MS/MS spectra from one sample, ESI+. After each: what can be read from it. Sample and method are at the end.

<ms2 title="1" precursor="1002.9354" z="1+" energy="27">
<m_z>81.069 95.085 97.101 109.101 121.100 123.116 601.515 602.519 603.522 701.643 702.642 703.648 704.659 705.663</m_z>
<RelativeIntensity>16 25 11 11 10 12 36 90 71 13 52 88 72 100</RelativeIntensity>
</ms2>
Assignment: Composition C64H124NO6+; not identified further. Class: Glycerolipids. A better scan would help confirm this. Retention time: 972 s.
Peak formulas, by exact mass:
704.659 C45H86NO4+
703.648 C46H87O4+
702.642 C45H84NO4+
701.643 C46H85O4+
123.116 C9H15+
121.100 C9H13+
109.101 C8H13+
97.101 C7H13+
95.085 C7H11+
81.069 C6H9+

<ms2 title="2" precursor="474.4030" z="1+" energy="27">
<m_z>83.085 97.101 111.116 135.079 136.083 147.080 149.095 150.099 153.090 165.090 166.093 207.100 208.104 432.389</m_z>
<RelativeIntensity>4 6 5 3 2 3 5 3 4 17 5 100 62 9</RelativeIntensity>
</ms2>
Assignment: [M+H]+ of C31H52O3; a weak lead is alpha-TOCHOPHERYL ACETATE, CC(=O)Oc1c(C)c(C)c2c(c1C)CCC(C)(CCCC(C)CCCC(C)CCCC(C)C)O2 or something close to it. Class: Prenol lipids. The selected precursor is its M+1 isotope peak. Retention time: 973 s.

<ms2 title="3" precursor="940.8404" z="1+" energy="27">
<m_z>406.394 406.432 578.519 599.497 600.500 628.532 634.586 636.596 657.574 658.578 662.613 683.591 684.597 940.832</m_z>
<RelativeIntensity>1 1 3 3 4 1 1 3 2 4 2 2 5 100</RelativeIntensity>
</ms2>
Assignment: Ion formula probably C59H112NaO6+. Retention time: 975 s.

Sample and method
Organism or sample type: Helicoverpa armigera
MS platform: Thermo Fusion Tribrid Orbitrap
Sample: method: positive mode; material: whole larvae; time: mid response (12-24 h); medium: artificial diet; treatment: artificial diet with rCanPI-7 protease inhibitor; chromatography: Reversed phase; ACQUITY UPLC HSS T3 (100 x 2.1mm,1.8um)
Title: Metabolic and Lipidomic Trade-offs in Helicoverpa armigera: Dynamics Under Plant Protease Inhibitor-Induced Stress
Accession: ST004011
